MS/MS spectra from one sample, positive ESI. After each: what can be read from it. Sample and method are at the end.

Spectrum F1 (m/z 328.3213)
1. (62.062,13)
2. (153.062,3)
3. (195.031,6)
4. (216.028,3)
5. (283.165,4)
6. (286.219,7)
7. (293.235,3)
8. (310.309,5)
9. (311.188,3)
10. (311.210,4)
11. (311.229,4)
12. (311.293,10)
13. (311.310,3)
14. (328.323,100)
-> The ion is C20H42NO2+. Eluted at 3.3 min.

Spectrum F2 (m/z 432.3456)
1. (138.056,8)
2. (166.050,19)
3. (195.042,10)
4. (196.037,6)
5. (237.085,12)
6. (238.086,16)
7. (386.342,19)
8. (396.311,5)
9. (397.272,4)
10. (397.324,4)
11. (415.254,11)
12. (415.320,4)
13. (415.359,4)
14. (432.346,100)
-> Best ion formula, uncertain: C27H46NO3+. Eluted at 3.4 min.

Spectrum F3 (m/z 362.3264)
1. (57.072,5)
2. (71.087,5)
3. (81.070,2)
4. (83.086,2)
5. (85.102,3)
6. (95.086,6) = C7H11+
7. (97.102,2)
8. (109.101,3)
9. (123.117,2)
10. (253.253,26) = C17H33O+
11. (271.263,6) = C17H35O2+
12. (327.290,100) = C20H39O3+
13. (345.301,48) = C20H41O4+
14. (362.326,6) = C20H44NO4+ precursor
-> Likely the lipid MG 17:0 (C20H40O4, [M+NH4]+). Eluted at 3.2 min.

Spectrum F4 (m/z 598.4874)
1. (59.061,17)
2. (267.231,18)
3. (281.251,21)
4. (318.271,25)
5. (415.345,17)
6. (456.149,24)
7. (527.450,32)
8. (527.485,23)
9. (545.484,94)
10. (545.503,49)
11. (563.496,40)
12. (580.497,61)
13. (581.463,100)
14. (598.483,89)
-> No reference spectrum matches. Formula: undetermined. Neutral losses: NH3 to 581.463. Fragments with one fitting formula: 59.061 C2H7N2+. Eluted at 3.0 min.

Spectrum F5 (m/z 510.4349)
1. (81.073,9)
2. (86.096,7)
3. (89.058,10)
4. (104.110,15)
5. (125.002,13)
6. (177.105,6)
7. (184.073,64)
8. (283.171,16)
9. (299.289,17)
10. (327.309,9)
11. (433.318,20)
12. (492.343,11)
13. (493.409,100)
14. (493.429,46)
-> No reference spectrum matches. Formula: undetermined. Neutral losses: NH3 to 493.409. Fragments with one fitting formula: 86.096 C5H12N+. Eluted at 3.1 min.

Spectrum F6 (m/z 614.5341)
1. (149.129,5)
2. (157.126,5)
3. (185.114,5)
4. (245.227,11) = C18H29+
5. (263.235,24)
6. (281.247,86) = C18H33O2+
7. (299.260,30) = C18H35O3+
8. (317.269,53) = C18H37O4+
9. (405.384,4)
10. (415.248,5)
11. (555.174,8)
12. (561.485,37)
13. (579.499,100) = C36H67O5+
14. (597.501,55)
-> Likely formula C36H68O6 ([M+NH4]+, ion C36H72NO6+). Eluted at 3.2 min.

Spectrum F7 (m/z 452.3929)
1. (59.062,14)
2. (89.058,8)
3. (133.086,28)
4. (149.025,8)
5. (177.106,5)
6. (195.037,5)
7. (239.151,100) = C10H23O6+
8. (258.278,8)
9. (417.337,45)
10. (434.377,10)
11. (435.248,5)
12. (435.354,10)
13. (435.373,12)
14. (452.398,59) = C24H54NO6+ precursor
-> Likely formula C24H50O6 ([M+NH4]+, ion C24H54NO6+). Likely class: Organooxygen compounds. A better scan would help confirm this. Eluted at 3.1 min.
Structure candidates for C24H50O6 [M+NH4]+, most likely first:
- CCCCCCCCCCCCCCOCCOCCOCCOCCOCCO (0.48)
- not listed (0.52)

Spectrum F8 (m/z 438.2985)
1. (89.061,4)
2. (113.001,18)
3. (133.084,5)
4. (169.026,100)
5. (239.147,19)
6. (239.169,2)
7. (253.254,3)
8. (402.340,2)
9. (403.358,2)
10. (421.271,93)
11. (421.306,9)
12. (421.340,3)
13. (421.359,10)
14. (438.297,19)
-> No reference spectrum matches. Tentative formulas, best first: C21H45NO6P+ (score 0.68, explains 58%). Under C21H45NO6P+: peaks explained: 421.271 C21H42O6P+, 169.026 C4H10O5P+, 113.001 CH6O4P+. Neutral losses: NH3 to 421.271. Eluted at 3.4 min.

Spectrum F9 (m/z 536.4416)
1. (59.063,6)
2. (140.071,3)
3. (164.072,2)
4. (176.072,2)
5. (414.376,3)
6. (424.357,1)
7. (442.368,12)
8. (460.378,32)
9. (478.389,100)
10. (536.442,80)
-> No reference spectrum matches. Tentative formulas, best first: C31H58N3O4+ (score 0.32, explains 87%). Eluted at 3.4 min.

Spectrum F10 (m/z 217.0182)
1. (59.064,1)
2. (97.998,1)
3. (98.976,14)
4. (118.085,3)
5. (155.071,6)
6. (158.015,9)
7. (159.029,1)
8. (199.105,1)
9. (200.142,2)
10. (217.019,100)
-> Reads as iron adduct ion (FeC10H11NO+). Eluted at 3.0 min.

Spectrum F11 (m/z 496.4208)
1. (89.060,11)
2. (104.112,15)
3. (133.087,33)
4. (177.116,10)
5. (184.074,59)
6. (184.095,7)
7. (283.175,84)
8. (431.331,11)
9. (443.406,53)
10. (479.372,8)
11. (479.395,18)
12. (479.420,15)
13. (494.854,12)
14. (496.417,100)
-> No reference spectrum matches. Formula: undetermined. Neutral losses: NH3 to 479.395. Fragments with one fitting formula: 133.087 C6H13O3+, 89.060 C4H9O2+. Often a marker: 133.087 (polyethylene glycol unit); isomers are possible. Eluted at 3.2 min.

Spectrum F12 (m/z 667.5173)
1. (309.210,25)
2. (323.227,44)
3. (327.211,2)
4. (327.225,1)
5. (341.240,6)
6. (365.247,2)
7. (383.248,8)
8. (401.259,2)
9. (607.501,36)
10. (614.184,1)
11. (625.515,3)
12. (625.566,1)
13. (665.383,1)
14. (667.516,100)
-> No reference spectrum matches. Tentative formulas, best first: C38H72N2O5P+ (score 0.26, explains 83%). Neutral losses: C2H4O2 to 607.501. Eluted at 3.3 min.

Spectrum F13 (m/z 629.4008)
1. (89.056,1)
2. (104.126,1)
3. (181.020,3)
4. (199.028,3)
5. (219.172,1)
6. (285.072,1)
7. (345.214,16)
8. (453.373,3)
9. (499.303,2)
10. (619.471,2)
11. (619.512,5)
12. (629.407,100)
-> The ion is C35H58NaO8+. Another ion of the same compound would help confirm this. Eluted at 3.3 min.

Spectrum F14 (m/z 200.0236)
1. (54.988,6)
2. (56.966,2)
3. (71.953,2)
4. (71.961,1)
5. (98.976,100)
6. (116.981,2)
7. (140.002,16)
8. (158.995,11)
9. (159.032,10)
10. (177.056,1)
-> Reads as calcium adduct ion (CaC6H10NO4+). Eluted at 3.1 min.

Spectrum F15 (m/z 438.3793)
1. (59.063,9)
2. (89.060,15)
3. (133.086,18)
4. (149.024,6)
5. (177.109,10)
6. (180.085,6)
7. (195.033,5)
8. (239.149,99) = C10H23O6+
9. (257.974,6)
10. (403.244,9)
11. (403.336,12)
12. (420.355,4)
13. (421.352,57) = C23H49O6+
14. (438.378,100) = C23H52NO6+ precursor
-> Likely formula C23H48O6 ([M+NH4]+, ion C23H52NO6+). Likely class: Organooxygen compounds. A better scan would help confirm this. Eluted at 3.0 min.
Structure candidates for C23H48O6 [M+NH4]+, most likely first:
- 2-[2-[2-[2-(2-tridecoxyethoxy)ethoxy]ethoxy]ethoxy]ethanol, CCCCCCCCCCCCCOCCOCCOCCOCCOCCO (0.34)
- not listed (0.66)

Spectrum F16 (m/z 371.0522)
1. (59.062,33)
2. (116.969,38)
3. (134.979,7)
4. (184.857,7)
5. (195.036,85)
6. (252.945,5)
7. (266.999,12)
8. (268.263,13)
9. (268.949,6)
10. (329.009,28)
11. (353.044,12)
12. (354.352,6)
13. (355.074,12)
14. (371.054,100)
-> Reads as metal adduct ion. A better scan would help confirm this. Eluted at 3.1 min.

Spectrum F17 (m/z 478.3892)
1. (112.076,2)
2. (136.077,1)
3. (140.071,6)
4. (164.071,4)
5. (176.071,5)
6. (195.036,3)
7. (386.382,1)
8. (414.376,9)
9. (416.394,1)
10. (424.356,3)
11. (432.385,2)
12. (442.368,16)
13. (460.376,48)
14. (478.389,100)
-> The ion is C29H52NO4+. Eluted at 3.5 min.

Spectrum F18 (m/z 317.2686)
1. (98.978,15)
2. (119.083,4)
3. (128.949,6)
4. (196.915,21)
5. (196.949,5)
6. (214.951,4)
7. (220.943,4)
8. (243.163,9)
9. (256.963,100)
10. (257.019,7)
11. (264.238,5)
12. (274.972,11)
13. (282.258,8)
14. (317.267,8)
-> Likely formula C18H36O4 ([M+H]+, ion C18H37O4+). Some main peaks are unassigned, so the spectrum may be mixed. Eluted at 3.1 min.

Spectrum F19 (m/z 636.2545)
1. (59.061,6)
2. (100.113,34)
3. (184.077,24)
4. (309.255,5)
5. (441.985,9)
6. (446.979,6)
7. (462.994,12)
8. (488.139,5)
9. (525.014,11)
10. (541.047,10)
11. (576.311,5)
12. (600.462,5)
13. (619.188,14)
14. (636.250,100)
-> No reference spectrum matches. Formula: undetermined. Fragments with one fitting formula: 100.113 C6H14N+, 59.061 C2H7N2+. Eluted at 3.1 min.

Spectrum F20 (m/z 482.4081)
1. (89.060,11)
2. (133.086,7)
3. (177.108,8)
4. (184.079,3)
5. (283.174,76) = C12H27O7+
6. (283.209,3)
7. (419.377,17)
8. (429.387,3)
9. (447.379,22)
10. (447.393,10)
11. (465.376,42)
12. (465.415,5)
13. (480.861,4)
14. (482.404,100) = C25H56NO7+ precursor
-> Likely formula C25H52O7 ([M+NH4]+, ion C25H56NO7+). A better scan would help confirm this. Eluted at 3.0 min.
Structure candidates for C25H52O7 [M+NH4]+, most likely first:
- CCCCCCCCCCCCCOCCOCCOCCOCCOCCOCCO (0.21)
- CCCCCCCCCCCC(C)OCCOCCOCCOCCOCCOCCO (in silico) (0.07)
- not listed (0.72)

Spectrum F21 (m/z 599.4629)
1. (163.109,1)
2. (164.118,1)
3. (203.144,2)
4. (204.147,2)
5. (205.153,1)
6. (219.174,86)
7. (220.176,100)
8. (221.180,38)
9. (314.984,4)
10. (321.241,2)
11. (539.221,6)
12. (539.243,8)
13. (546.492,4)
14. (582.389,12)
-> Best ion formula, uncertain: C36H64NaO5+. Another ion of the same compound would help confirm this. Eluted at 3.3 min.

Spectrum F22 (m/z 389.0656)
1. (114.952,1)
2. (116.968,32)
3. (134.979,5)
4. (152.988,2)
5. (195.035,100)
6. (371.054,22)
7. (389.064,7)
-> The ion at 195.035 would be the monomer if this is a proton-bound dimer. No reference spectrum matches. Formula: undetermined. Eluted at 3.0 min.

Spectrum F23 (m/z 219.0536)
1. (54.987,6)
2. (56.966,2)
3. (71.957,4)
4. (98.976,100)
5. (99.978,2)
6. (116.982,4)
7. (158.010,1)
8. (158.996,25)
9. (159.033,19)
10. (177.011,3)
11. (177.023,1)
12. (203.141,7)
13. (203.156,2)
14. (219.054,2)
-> Reads as metal adduct ion. Eluted at 3.0 min.

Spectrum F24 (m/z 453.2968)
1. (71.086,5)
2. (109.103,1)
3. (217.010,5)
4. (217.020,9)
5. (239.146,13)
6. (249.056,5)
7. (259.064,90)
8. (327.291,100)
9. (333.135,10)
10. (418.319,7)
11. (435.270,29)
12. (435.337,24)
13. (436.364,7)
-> Best ion formula, uncertain: C22H46O7P+. A better scan would help confirm this. Eluted at 3.3 min.

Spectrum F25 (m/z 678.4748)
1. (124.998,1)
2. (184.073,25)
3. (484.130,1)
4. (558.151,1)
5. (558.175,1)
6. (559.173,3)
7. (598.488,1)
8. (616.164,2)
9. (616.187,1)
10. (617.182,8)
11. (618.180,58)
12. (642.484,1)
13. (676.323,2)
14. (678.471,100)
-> Best ion formula, uncertain: C35H69NO9P+. Eluted at 3.1 min.

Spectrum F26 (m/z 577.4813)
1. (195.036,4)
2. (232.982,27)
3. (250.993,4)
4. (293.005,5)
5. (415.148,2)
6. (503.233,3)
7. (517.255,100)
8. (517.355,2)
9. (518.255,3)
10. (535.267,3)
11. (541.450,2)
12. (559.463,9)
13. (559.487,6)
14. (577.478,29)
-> Best ion formula, uncertain: C36H65O5+. A better scan would help confirm this. Some main peaks are unassigned, so the spectrum may be mixed. Eluted at 3.2 min.

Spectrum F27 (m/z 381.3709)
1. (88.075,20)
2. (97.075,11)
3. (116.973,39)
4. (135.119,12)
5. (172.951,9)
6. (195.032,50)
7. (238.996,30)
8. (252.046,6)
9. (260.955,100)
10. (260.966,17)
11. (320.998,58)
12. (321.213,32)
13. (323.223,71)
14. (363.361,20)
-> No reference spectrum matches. Formula: undetermined. Neutral losses: H2O to 363.361. Fragments with one fitting formula: 88.075 C4H10NO+. Eluted at 3.4 min.

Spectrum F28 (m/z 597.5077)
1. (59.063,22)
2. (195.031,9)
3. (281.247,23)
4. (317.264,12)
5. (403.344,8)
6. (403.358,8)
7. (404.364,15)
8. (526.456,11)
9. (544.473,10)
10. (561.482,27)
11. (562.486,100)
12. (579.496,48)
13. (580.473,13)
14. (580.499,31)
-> Best ion formula, uncertain: C36H69O6+. A better scan would help confirm this. Eluted at 3.1 min.

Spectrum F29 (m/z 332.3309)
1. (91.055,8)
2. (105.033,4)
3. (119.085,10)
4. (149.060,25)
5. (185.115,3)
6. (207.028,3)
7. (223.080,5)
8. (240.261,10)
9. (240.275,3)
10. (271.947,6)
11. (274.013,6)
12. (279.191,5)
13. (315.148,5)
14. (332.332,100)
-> The ion is C23H42N+. A better scan would help confirm this. Eluted at 3.2 min.

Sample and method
Species: Homo sapiens
Sample metadata: treatment: electroconvulsive therapy; method: QTOF positive mode; material: blood plasma; time: about 3 weeks, before tenth ECT; clinical group: treatment-resistant depression
Project: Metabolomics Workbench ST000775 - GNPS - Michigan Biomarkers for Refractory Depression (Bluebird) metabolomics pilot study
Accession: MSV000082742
